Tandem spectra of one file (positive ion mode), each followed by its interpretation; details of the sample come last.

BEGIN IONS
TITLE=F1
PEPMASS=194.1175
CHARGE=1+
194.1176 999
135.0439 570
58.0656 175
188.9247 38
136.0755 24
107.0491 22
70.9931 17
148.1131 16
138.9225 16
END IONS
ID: Tentatively (4-carboxyphenyl)methyl-trimethylazanium, C[N+](C)(C)Cc1ccc(C(=O)O)cc1 (C11H16NO2, [M]+). Elutes at 0.6 min.
Candidates for C11H16NO2 [M]+, with the chance of each: (4-carboxyphenyl)methyl-trimethylazanium, C[N+](C)(C)Cc1ccc(C(=O)O)cc1: 0.57; (3-carboxyphenyl)methyl-trimethylazanium, C[N+](C)(C)Cc1cccc(C(=O)O)c1: 0.06; not listed: 0.37
Assigned peaks: 58.0656 C3H8N+; 135.0439 C8H7O2+ (C3H9N lost); 136.0755 C8H10NO+ (C3H6O lost); 194.1176 C11H16NO2+ (precursor)

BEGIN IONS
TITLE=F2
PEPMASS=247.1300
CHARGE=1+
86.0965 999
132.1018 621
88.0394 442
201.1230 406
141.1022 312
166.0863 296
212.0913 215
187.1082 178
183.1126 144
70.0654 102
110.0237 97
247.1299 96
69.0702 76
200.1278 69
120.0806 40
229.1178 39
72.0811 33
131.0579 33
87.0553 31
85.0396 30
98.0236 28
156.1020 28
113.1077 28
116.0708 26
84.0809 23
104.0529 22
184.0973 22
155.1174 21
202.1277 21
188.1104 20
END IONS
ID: Tentatively aspartylleucine, CC(C)CC(NC(=O)C(N)CC(=O)O)C(=O)O or a related isomer (C10H18N2O5, [M+H]+). Class: Carboxylic acids and derivatives. Elutes at 0.6 min.
Candidates for C10H18N2O5 [M+H]+, with the chance of each: aspartylleucine, CC(C)CC(NC(=O)C(N)CC(=O)O)C(=O)O: 0.65; Asp-Ile, CCC(C)C(NC(=O)C(N)CC(=O)O)C(=O)O: 0.08; not listed: 0.27
Assigned peaks: 69.0702 C5H9+; 70.0654 C4H8N+; 86.0965 C5H12N+; 88.0394 C3H6NO2+; 110.0237 C5H4NO2+; 132.1018 C6H14NO2+; 141.1022 C7H13N2O+; 166.0863 C9H12NO2+ (CH7NO3 lost); 183.1126 C9H15N2O2+ (CH2O2 + H2O lost); 187.1082 C8H15N2O3+ (C2H4O2 lost); 201.1230 C9H17N2O3+ (CH2O2 lost); 212.0913 C10H14NO4+ (H2O + NH3 lost); 247.1299 C10H19N2O5+ (precursor)

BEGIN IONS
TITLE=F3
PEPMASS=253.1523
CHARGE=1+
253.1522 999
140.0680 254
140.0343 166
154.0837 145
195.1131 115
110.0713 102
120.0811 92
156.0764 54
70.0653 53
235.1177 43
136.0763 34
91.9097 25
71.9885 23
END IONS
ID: Likely formula C11H22N2O3 ([M+Na]+, ion C11H22N2NaO3+). Class: Carboxylic acids and derivatives. This scan alone may not settle the call. Elutes at 0.7 min.
Assigned peaks: 70.0653 C4H8N+; 120.0811 C8H10N+; 136.0763 C8H10NO+; 140.0680 C5H11NNaO2+; 154.0837 C6H13NNaO2+ (C5H9NO lost); 253.1522 C11H22N2NaO3+ (precursor)

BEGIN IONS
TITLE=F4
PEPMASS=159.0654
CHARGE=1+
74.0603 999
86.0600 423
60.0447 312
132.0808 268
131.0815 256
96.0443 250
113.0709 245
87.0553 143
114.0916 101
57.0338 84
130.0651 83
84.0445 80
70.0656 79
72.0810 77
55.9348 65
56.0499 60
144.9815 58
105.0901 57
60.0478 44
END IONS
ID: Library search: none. Formula: undetermined. By mass alone: 113.0709 C5H9N2O+, 96.0443 C5H6NO+, 87.0553 C3H7N2O+, 86.0600 C4H8NO+, 84.0445 C4H6NO+, 57.0338 C3H5O+, 56.0499 C3H6N+. Elutes at 0.7 min.

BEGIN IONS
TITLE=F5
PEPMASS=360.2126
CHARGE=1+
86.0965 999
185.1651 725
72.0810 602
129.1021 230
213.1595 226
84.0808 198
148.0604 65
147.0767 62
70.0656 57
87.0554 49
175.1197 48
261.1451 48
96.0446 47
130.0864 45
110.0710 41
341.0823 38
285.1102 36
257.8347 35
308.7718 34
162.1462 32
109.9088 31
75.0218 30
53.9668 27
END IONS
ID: Tentatively Leu-Val-Glu, CC(C)CC(N)C(=O)NC(C(=O)NC(CCC(=O)O)C(=O)O)C(C)C or a related isomer (C16H29N3O6, [M+H]+). Class: Polypeptides. Elutes at 0.7 min.
Candidates for C16H29N3O6 [M+H]+, with the chance of each: Val-Ile-Glu, CCC(C)C(NC(=O)C(N)C(C)C)C(=O)NC(CCC(=O)O)C(=O)O: 0.06; Leu-Val-Glu, CC(C)CC(N)C(=O)NC(C(=O)NC(CCC(=O)O)C(=O)O)C(C)C: 0.04; Ile-Val-Glu, CCC(C)C(N)C(=O)NC(C(=O)NC(CCC(=O)O)C(=O)O)C(C)C: 0.04; not listed: 0.86
Assigned peaks: 70.0656 C4H8N+; 72.0810 C4H10N+; 84.0808 C5H10N+; 86.0965 C5H12N+; 87.0554 C3H7N2O+; 96.0446 C5H6NO+; 110.0710 C5H8N3+; 129.1021 C6H13N2O+; 130.0864 C6H12NO2+; 147.0767 C5H11N2O3+; 148.0604 C5H10NO4+; 185.1651 C10H21N2O+; 213.1595 C11H21N2O2+; 261.1451 C11H21N2O5+ (C5H9NO lost)

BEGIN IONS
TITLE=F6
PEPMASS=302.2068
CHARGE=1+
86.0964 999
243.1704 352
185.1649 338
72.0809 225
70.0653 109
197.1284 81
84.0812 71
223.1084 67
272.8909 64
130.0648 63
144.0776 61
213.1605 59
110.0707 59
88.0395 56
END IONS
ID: Tentatively Ile-Val-Ala, CCC(C)C(N)C(=O)NC(C(=O)NC(C)C(=O)O)C(C)C or a related isomer (C14H27N3O4, [M+H]+). Elutes at 0.7 min.
Candidates for C14H27N3O4 [M+H]+, with the chance of each: Ile-Val-Ala, CCC(C)C(N)C(=O)NC(C(=O)NC(C)C(=O)O)C(C)C: 0.23; Val-Ile-Ala, CCC(C)C(NC(=O)C(N)C(C)C)C(=O)NC(C)C(=O)O: 0.04; Leu-Val-Ala, CC(C)CC(N)C(=O)NC(C(=O)NC(C)C(=O)O)C(C)C: 0.03; not listed: 0.70
Assigned peaks: 70.0653 C4H8N+; 72.0809 C4H10N+; 84.0812 C5H10N+; 86.0964 C5H12N+; 88.0395 C3H6NO2+; 110.0707 C5H8N3+; 130.0648 C9H8N+; 144.0776 C5H10N3O2+; 185.1649 C10H21N2O+; 197.1284 C10H17N2O2+; 213.1605 C11H21N2O2+ (C3H7NO2 lost); 243.1704 C12H23N2O3+ (C2H5NO lost)

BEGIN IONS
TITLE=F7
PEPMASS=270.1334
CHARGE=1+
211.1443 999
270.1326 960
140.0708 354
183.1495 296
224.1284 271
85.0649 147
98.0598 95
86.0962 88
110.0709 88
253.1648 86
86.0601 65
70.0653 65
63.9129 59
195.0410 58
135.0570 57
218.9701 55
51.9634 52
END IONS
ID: Tentative composition C13H20NO5+. This scan alone may not settle the call. Elutes at 0.8 min.

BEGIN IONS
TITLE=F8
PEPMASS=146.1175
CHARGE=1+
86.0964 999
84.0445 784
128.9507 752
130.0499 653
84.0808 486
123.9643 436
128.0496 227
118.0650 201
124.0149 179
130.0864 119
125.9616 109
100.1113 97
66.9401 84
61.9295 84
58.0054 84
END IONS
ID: Ion formula C7H16NO2+; adduct and structure open. Elutes at 0.8 min.

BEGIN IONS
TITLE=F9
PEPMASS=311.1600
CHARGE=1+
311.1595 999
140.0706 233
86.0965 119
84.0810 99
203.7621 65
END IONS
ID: Likely formula C15H22N2O5 ([M+H]+, ion C15H23N2O5+). Class: Carboxylic acids and derivatives. This scan alone may not settle the call. Elutes at 0.8 min.
Assigned peaks: 84.0810 C5H10N+; 86.0965 C5H12N+; 140.0706 C7H10NO2+; 311.1595 C15H23N2O5+ (precursor)

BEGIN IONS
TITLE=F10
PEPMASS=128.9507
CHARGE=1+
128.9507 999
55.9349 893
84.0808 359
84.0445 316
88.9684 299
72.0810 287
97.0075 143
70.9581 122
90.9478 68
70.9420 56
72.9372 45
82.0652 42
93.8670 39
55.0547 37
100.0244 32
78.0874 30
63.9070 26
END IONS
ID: Reads as inorganic or metal-containing ion. Elutes at 0.8 min.

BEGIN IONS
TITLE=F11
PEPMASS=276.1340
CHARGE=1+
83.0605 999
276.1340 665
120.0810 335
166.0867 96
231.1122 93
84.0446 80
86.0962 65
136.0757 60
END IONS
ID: Tentatively Gln-Phe, NC(=O)CCC(N)C(=O)NC(Cc1ccccc1)C(=O)O or a related isomer (C14H19N3O4, [M+H-H2O]+). Class: Carboxylic acids and derivatives. Elutes at 0.8 min.
Candidates, with the chance of each: Gln-Phe, NC(=O)CCC(N)C(=O)NC(Cc1ccccc1)C(=O)O as [M+H-H2O]+: 0.55; N#CCCC(N)C(=O)NC(Cc1ccccc1)C(=O)O as [M+H]+ (in silico): 0.06; not listed: 0.39
Assigned peaks: 83.0605 C4H7N2+; 84.0446 C4H6NO+; 86.0962 C5H12N+; 120.0810 C8H10N+; 136.0757 C8H10NO+; 166.0867 C9H12NO2+; 231.1122 C13H15N2O2+ (CH3NO lost); 276.1340 C14H18N3O3+ (precursor)

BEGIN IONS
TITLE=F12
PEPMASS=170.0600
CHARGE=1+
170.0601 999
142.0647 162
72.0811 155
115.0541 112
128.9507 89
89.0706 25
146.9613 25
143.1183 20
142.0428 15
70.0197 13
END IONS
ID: Ion formula C11H8NO+; adduct and structure open. Elutes at 0.9 min.

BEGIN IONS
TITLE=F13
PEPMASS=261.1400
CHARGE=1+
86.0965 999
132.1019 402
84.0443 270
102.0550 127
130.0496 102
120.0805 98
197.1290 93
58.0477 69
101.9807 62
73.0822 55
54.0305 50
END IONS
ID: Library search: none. Formula: undetermined. By mass alone: 120.0805 C8H10N+, 86.0965 C5H12N+. Often a marker: 86.0965 (leucine or isoleucine immonium); isomers are possible. Elutes at 0.9 min.

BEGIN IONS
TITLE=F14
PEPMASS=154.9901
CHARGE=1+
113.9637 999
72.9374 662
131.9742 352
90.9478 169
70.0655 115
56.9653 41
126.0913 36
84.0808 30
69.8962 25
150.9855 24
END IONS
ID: Reads as inorganic or metal-containing ion. Elutes at 0.9 min.

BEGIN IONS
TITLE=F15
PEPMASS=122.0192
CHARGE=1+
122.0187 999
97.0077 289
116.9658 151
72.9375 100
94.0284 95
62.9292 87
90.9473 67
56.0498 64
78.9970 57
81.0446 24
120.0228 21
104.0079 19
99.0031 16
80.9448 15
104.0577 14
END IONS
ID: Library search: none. Formula: undetermined. Elutes at 1.1 min.

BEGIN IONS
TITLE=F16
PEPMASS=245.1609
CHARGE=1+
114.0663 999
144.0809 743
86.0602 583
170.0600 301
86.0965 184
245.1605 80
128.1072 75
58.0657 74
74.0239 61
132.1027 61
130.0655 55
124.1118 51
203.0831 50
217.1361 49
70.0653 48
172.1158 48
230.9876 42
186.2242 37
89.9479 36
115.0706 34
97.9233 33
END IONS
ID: Likely formula C10H20N4O3 ([M+H]+, ion C10H21N4O3+). Class: Carboxylic acids and derivatives. This scan alone may not settle the call. Elutes at 1.1 min.
Candidates for C10H20N4O3 [M+H]+, with the chance of each: CCC(C)C(NC(=O)CN(C)C(=N)N)C(=O)O: 0.09; CC(C)CC(NC(=O)CN(C)C(=N)N)C(=O)O: 0.08; not listed: 0.83
Assigned peaks: 58.0657 C3H8N+; 70.0653 C4H8N+; 74.0239 C2H4NO2+; 86.0602 C4H8NO+; 86.0965 C5H12N+; 114.0663 C4H8N3O+; 124.1118 C8H14N+; 128.1072 C7H14NO+; 130.0655 C9H8N+; 132.1027 C6H14NO2+; 245.1605 C10H21N4O3+ (precursor)

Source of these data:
Sample origin: Mus musculus
Acquired on: Q Exactive
Preparation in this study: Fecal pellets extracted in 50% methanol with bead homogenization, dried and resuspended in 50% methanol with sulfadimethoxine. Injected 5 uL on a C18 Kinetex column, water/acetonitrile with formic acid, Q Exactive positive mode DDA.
Sample: setting: chronic disruption of rhythms; method: C18 reverse phase, positive mode, Q Exactive; strain: C57BL/6N; treatment: heat-killed Mycobacterium vaccae immunization (vs vehicle); time: day 48; social defeat: SD; latitude and longitude as deposited: 40.10 N, 107.25 W; material: feces
Dataset: ONR Primary - Stool
MassIVE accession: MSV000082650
